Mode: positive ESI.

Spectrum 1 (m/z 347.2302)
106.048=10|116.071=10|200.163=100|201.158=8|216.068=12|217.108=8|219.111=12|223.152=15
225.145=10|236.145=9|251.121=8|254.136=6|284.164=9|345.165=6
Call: By mass alone: 116.071 C5H10NO2+, 106.048 C3H8NO3+. Formula candidates: C20H31N2O3+ (64% of fragment height). Observed at 4.8 min.

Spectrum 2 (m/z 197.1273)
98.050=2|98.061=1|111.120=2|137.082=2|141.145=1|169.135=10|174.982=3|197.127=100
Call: Best ion formula, uncertain: C10H17N2O2+. Observed at 4.9 min.
Peak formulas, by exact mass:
197.127 C10H17N2O2+ precursor
169.135 C9H17N2O+ (loss of CO)
98.061 C5H8NO+ (loss of C5H9NO)

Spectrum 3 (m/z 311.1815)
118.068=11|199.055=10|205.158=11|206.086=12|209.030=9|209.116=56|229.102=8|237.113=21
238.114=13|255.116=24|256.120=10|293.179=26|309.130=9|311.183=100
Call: Best ion formula, uncertain: C17H27O5+. This scan alone may not settle the call. Observed at 4.9 min.

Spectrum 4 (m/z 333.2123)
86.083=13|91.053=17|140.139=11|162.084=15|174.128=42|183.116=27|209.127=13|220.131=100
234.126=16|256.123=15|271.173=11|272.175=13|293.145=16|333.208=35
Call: Best ion formula, uncertain: C19H29N2O3+. This scan alone may not settle the call. Observed at 4.9 min.
Peak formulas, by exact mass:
234.126 C17H16N+ (loss of C2H13NO3)
220.131 C13H18NO2+
209.127 C11H17N2O2+
183.116 C14H15+
174.128 C12H16N+
91.053 C7H7+

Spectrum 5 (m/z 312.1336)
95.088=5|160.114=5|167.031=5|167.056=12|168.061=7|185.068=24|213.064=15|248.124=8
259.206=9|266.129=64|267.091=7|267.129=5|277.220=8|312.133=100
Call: Best ion formula, uncertain: C17H18N3O3+. Observed at 4.9 min.
Peak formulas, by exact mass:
312.133 C17H18N3O3+ precursor
266.129 C16H16N3O+ (loss of CH2O2)
213.064 C12H9N2O2+ (loss of C5H9NO)
Ranked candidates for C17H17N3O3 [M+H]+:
CC(C)C(NC(=O)c1cc2c(cn1)[nH]c1ccccc12)C(=O)O: 0.18
something else: 0.82

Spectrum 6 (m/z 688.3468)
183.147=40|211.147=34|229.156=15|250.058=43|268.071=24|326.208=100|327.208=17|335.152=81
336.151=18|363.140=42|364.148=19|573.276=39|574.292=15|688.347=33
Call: Best ion formula, uncertain: C36H46N7O7+. Observed at 5.0 min.
Peak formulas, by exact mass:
688.347 C36H46N7O7+ precursor
268.071 C14H10N3O3+
211.147 C16H19+

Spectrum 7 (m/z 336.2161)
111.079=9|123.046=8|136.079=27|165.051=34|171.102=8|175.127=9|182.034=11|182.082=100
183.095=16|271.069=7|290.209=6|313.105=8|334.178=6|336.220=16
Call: [M+H]+ of C19H29NO4; a weak lead is C10:0 N-Acyl Tyrosine, CCCCCCCCCC(=O)NC(Cc1ccc(O)cc1)C(=O)O or something close to it. This scan alone may not settle the call. Observed at 5.0 min.
Peak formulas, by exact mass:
336.220 C19H30NO4+ precursor
290.209 C18H28NO2+ (loss of CH2O2)
182.082 C9H12NO3+
171.102 C9H15O3+
111.079 C7H11O+
Ranked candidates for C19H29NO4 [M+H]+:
C10:0 N-Acyl Tyrosine, CCCCCCCCCC(=O)NC(Cc1ccc(O)cc1)C(=O)O: 0.35
something else: 0.65

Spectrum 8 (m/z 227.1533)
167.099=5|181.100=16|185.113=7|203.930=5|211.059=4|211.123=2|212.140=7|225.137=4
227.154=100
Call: Best ion formula, uncertain: C15H19N2+. This scan alone may not settle the call. Observed at 5.0 min.

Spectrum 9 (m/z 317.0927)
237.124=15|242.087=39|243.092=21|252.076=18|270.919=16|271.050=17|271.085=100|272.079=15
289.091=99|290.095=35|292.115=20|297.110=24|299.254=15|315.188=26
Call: Mass differences fit C2H6O to 271.050, C2H2O3 to 243.092. Observed at 5.0 min.

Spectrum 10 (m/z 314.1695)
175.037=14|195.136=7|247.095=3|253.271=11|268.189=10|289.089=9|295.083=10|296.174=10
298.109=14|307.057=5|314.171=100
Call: Best ion formula, uncertain: C17H25NNaO3+. Another ion of the same compound would help confirm this. Observed at 5.0 min.

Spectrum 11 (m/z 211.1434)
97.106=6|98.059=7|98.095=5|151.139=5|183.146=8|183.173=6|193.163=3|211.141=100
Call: The ion is C11H19N2O2+. This scan alone may not settle the call. Observed at 5.2 min.

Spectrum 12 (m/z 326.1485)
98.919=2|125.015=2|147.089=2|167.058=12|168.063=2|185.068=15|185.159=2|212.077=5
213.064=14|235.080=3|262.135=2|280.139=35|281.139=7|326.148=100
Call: Best ion formula, uncertain: C18H20N3O3+. This scan alone may not settle the call. Observed at 5.3 min.

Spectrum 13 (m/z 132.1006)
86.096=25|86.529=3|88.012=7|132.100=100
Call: [M+H]+ of C6H13NO2; a weak lead is Leucine, CC(C)CC(N)C(=O)O or something close to it. Likely class: Carboxylic acids and derivatives. Observed at 5.3 min.
Peak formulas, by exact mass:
132.100 C6H14NO2+ precursor
86.096 C5H12N+ (loss of CH2O2)
Ranked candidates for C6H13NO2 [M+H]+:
Leucine, CC(C)CC(N)C(=O)O: 0.67
Isoleucine, CCC(C)C(N)C(=O)O: 0.04
something else: 0.29

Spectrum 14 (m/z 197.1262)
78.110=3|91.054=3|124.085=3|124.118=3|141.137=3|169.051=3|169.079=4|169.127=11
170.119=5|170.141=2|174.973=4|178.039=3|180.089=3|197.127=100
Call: Best ion formula, uncertain: C10H17N2O2+. This scan alone may not settle the call. Observed at 5.4 min.

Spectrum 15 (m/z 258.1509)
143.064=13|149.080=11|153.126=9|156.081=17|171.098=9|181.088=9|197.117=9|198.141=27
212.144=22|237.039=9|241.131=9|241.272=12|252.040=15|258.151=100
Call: Best ion formula, uncertain: C16H20NO2+. This scan alone may not settle the call. Observed at 5.4 min.
Peak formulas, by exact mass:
258.151 C16H20NO2+ precursor
212.144 C15H18N+ (loss of CH2O2)
156.081 C11H10N+
153.126 C10H17O+

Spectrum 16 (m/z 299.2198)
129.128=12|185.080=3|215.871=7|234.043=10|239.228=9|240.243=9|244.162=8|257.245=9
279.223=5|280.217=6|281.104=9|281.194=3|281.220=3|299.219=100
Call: Best ion formula, uncertain: C15H32NaO4+. Another ion of the same compound would help confirm this. Observed at 5.5 min.

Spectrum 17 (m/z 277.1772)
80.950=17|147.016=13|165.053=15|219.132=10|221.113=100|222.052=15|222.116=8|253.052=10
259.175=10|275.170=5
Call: Best ion formula, uncertain: C17H25O3+. This scan alone may not settle the call. Some main peaks are unassigned, so the spectrum may be mixed. Observed at 5.6 min.

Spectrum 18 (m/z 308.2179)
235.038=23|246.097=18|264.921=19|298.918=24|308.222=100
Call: Best ion formula, uncertain: C18H30NO3+. This scan alone may not settle the call. Observed at 5.7 min.

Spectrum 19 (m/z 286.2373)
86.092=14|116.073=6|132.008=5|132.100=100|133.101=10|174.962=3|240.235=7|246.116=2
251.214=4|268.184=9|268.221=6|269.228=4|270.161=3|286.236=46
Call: Likely formula C16H31NO3 ([M+H]+, ion C16H32NO3+). This scan alone may not settle the call. Observed at 5.7 min.
Peak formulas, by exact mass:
286.236 C16H32NO3+ precursor
240.235 C15H30NO+ (loss of CH2O2)
132.100 C6H14NO2+
Ranked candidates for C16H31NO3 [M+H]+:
2-(decanoylamino)hexanoic acid, CCCCCCCCCC(=O)NC(CCCC)C(=O)O: 0.23
Leu-C10:0, CCCCCCCCCC(=O)NC(CC(C)C)C(=O)O: 0.10
2-(decanoylamino)-3-methylpentanoic acid, CCCCCCCCCC(=O)NC(C(=O)O)C(C)CC (in silico): 0.03
something else: 0.64

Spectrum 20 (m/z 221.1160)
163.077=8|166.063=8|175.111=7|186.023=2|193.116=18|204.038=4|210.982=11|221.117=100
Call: The ion is C13H17O3+. This scan alone may not settle the call. Observed at 5.7 min.

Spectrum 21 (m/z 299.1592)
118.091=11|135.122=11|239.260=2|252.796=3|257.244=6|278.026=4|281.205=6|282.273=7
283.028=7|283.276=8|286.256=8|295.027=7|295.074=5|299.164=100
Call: Best ion formula, uncertain: C17H24NaO3+. Another ion of the same compound would help confirm this. Observed at 5.7 min.

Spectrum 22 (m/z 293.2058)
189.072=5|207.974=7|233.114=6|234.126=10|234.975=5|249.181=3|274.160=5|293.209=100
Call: Best ion formula, uncertain: C16H30NaO3+. Another ion of the same compound would help confirm this. Observed at 5.9 min.

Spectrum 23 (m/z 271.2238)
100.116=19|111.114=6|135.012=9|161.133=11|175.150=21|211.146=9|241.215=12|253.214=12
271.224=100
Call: Best ion formula, uncertain: C16H31O3+. This scan alone may not settle the call. Observed at 5.9 min.

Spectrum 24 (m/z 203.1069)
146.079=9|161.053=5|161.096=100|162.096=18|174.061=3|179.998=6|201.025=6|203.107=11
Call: Likely formula C13H16O3 ([M+H-H2O]+, ion C13H15O2+). This scan alone may not settle the call. Observed at 6.1 min.
Peak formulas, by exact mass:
203.107 C13H15O2+ precursor
161.096 C11H13O+ (loss of C2H2O)
Ranked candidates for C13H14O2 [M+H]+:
CC(=O)c1ccc2c(c1)C=CC(C)(C)O2: 0.17
octadecanoyl-[ACP], C=C(C)C1Cc2cc(C(C)=O)ccc2O1: 0.04
something else: 0.79

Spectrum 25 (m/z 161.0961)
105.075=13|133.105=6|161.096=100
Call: Best ion formula, uncertain: C11H13O+. May be an in-source fragment. Observed at 6.1 min.

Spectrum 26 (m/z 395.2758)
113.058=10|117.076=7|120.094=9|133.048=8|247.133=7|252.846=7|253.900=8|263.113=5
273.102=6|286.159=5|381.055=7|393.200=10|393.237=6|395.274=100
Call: Best ion formula, uncertain: C21H40NaO5+. Another ion of the same compound would help confirm this. Observed at 6.2 min.

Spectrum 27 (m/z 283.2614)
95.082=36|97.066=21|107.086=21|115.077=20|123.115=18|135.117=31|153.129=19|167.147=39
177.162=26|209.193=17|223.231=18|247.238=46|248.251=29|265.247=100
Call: The ion is C18H35O2+. Observed at 6.4 min.

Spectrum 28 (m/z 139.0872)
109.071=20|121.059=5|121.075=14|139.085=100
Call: Best ion formula, uncertain: C7H11N2O+. Observed at 6.4 min.

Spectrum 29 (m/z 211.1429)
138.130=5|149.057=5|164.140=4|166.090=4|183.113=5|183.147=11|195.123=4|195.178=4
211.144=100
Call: Best ion formula, uncertain: C11H19N2O2+. Observed at 6.5 min.

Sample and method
Organism: Staphylococcus warneri
Acquired on: maXis
Run details: extract: methanol; medium: Tryptic Soy Broth; material: bacterial culture supernatant extract; setting: healthy human skin isolate
Data set: Staphylococcus healthy skin isolates
Accession: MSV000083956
